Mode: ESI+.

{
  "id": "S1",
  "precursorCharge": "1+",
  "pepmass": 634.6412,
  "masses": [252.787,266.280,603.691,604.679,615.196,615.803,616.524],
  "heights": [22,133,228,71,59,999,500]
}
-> Likely inorganic or metal-containing ion. (p = 0.80). Elutes at 1508 s.

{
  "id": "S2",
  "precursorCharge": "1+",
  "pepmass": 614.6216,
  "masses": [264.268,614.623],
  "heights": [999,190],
  "label": ["C18H34N+","precursor"]
}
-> Tentatively the lipid Cer 42:1;O2 (C42H83NO3, [M+H-2H2O]+). (p = 0.59). Elutes at 1509 s.

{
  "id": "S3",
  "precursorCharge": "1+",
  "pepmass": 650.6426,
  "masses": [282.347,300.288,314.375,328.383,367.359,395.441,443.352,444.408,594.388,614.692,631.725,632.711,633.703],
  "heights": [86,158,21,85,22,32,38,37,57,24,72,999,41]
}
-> Ion formula probably C42H84NO3+. A better scan would help confirm this. Much of the strong signal is not assigned to this ion. Elutes at 1516 s.

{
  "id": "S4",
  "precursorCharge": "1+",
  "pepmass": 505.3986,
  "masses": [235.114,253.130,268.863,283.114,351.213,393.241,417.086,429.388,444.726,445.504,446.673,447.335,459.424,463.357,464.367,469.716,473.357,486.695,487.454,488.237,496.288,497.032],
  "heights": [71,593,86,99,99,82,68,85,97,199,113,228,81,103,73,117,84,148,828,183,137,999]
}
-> Ion formula probably C30H53N2O4+. A better scan would help confirm this. Much of the strong signal is not assigned to this ion. Elutes at 1518 s.

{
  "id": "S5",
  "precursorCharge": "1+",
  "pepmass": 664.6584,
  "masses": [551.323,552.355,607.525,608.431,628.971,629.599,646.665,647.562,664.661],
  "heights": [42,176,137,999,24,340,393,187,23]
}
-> Ion formula probably C43H86NO3+. A better scan would help confirm this. Much of the strong signal is not assigned to this ion. Elutes at 1521 s.

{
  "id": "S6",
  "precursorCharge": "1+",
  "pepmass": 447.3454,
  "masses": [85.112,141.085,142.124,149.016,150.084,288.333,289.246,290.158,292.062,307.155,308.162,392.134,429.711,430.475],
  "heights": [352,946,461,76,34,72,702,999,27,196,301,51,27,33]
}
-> Ion formula probably C28H47O4+. A better scan would help confirm this. Much of the strong signal is not assigned to this ion. Elutes at 1523 s.

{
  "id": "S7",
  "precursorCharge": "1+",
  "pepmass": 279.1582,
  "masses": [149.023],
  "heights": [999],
  "label": ["C8H5O3+ loss of C8H18O"]
}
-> Ion C16H23O4+, likely [M+H]+ of C16H22O4; structure open. Likely class: Benzene and substituted derivatives. A better scan would help confirm this. (p = 0.81). Elutes at 1524 s.
Structure candidates for C16H22O4 [M+H]+, most likely first: Dibutyl phthalate, CCCCOC(=O)c1ccccc1C(=O)OCCCC (0.25); Diisobutyl phthalate, CC(C)COC(=O)c1ccccc1C(=O)OCC(C)C (0.07); Octyl hydrogen phthalate, CCCCCCCCOC(=O)c1ccccc1C(=O)O (0.05); other (0.63)

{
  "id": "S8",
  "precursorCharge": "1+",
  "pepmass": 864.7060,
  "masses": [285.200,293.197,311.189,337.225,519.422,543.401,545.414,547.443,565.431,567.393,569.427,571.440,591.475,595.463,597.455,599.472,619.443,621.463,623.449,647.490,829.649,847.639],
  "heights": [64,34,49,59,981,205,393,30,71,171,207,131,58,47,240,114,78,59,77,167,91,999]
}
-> Ion formula probably C55H94NO6+. Elutes at 1535 s.

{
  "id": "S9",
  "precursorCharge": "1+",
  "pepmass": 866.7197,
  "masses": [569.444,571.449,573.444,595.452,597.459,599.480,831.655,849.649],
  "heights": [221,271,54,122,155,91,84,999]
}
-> Ion formula C55H96NO6+; adduct and structure open. A better scan would help confirm this. Much of the strong signal is not assigned to this ion. Elutes at 1544 s.

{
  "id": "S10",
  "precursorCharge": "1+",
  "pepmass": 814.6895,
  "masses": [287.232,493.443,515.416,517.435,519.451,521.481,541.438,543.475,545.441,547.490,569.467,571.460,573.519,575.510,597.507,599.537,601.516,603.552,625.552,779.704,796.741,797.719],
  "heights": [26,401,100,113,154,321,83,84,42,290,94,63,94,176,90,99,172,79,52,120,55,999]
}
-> Ion formula probably C51H92NO6+. Elutes at 1547 s.

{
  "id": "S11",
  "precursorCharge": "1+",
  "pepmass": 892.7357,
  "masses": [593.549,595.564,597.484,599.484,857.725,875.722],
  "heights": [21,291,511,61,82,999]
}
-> Ion formula C57H98NO6+; adduct and structure open. A better scan would help confirm this. Elutes at 1548 s.

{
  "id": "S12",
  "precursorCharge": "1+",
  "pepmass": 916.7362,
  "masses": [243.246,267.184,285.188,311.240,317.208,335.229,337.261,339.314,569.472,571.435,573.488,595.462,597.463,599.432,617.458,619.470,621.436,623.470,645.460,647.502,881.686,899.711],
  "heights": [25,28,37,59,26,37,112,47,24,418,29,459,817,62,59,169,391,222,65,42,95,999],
  "label": ["","","","","","","C20H35NO3+•","","","C36H59O5+","","","C42H61O2+","","C41H61O4+","C41H63O4+","C39H59NO5+•","","","C43H67O4+","","C59H95O6+ loss of NH3"]
}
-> Ion formula probably C59H98NO6+. (p = 0.84). Elutes at 1549 s.

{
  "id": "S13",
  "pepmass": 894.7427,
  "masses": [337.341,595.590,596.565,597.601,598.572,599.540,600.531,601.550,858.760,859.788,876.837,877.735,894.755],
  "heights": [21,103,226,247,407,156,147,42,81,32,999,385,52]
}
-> Ion formula probably C57H98NO6+. The selected precursor is its M+2 isotope peak. Elutes at 1552 s.

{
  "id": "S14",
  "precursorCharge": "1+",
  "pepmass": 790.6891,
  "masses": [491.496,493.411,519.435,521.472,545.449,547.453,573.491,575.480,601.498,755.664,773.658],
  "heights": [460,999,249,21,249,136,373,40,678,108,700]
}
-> Ion formula C49H92NO6+; adduct and structure open. Elutes at 1555 s.

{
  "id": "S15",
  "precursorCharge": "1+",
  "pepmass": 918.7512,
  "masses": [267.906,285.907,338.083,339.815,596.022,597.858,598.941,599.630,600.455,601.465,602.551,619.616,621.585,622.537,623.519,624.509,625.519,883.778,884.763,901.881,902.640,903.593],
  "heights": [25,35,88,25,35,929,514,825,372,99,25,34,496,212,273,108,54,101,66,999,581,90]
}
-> Ion formula probably C59H100NO6+. Much of the strong signal is not assigned to this ion. Elutes at 1564 s.

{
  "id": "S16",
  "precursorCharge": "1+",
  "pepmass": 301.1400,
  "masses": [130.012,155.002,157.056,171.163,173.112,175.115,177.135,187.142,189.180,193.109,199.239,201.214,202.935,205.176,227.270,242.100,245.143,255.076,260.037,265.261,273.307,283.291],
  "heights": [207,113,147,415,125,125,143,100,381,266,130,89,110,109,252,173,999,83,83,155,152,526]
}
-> Ion formula probably C16H22NaO4+. A better scan would help confirm this. Elutes at 1566 s.

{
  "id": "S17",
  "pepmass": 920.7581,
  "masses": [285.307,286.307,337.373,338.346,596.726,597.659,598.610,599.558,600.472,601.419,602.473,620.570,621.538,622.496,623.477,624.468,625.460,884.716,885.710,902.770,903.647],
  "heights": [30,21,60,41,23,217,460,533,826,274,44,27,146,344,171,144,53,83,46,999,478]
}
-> Ion formula probably C59H100NO6+. The selected precursor is its M+2 isotope peak. Elutes at 1567 s.

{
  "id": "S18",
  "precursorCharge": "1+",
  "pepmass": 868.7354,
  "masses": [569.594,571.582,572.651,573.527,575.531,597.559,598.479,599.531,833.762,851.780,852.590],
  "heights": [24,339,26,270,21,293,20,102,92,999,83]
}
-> Ion formula probably C55H98NO6+. Elutes at 1569 s.

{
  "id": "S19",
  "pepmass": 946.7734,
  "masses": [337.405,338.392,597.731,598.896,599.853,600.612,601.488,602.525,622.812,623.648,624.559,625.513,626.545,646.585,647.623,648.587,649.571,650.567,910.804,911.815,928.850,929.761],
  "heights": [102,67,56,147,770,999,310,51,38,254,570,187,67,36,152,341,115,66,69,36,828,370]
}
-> Ion formula C61H102NO6+; adduct and structure open. The selected precursor is its M+2 isotope peak. Elutes at 1580 s.

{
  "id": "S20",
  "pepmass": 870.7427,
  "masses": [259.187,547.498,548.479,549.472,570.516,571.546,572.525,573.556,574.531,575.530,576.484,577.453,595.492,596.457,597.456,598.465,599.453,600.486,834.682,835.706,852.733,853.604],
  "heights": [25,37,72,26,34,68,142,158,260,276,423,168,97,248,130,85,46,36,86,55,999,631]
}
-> Ion formula probably C55H98NO6+. The selected precursor is its M+2 isotope peak. Elutes at 1583 s.

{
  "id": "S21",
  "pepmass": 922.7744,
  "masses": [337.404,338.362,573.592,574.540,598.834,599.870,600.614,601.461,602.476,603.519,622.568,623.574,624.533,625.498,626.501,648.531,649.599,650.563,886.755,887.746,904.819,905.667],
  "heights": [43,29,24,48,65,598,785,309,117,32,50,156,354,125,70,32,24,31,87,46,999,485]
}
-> Ion formula probably C59H102NO6+. The selected precursor is its M+2 isotope peak. Elutes at 1592 s.

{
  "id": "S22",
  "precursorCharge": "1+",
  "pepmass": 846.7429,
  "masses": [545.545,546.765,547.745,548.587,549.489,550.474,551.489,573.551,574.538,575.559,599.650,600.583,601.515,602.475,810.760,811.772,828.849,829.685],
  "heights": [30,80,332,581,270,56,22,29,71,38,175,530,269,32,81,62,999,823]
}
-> Ion formula probably C53H98NO6+. The selected precursor is its M+2 isotope peak. Elutes at 1595 s.

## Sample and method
Species: Homo sapiens
Preparation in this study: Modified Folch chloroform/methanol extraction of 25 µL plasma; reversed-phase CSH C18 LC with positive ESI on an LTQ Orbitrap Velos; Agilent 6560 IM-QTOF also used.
Material: plasma
Extract: modified Folch chloroform/methanol
Method: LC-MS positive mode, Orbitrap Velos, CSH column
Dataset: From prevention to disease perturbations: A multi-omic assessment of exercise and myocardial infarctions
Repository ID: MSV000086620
